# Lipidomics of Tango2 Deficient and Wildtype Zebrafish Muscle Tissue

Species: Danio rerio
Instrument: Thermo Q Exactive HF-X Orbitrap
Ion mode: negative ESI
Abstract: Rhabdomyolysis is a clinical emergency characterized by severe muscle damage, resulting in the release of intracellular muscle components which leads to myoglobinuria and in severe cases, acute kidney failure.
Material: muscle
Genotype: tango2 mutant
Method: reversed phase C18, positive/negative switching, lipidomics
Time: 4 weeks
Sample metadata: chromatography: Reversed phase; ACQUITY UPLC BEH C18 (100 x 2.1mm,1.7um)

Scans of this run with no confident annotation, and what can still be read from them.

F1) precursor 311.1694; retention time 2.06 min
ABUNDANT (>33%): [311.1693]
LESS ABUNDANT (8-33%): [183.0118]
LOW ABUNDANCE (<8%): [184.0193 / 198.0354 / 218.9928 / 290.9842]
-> Composition C17H27O3S-; not identified further. A better scan would help confirm this.

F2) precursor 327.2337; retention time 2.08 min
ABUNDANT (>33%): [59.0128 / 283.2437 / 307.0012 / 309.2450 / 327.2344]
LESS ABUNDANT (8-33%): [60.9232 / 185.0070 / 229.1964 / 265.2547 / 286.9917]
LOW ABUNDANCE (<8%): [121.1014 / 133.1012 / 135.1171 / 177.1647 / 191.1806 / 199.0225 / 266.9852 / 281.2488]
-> Peaks explained: 283.2437 C21H31-, 229.1964 C17H25-, 191.1806 C14H23-, 177.1647 C13H21-. Composition C22H31O2-; not identified further. Possibly formed in the source.

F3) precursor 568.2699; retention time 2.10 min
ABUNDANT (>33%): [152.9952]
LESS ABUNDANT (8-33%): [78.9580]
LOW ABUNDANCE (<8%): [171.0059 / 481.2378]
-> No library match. Tentative formulas, best first: C27H42N3O8S- 0.19.
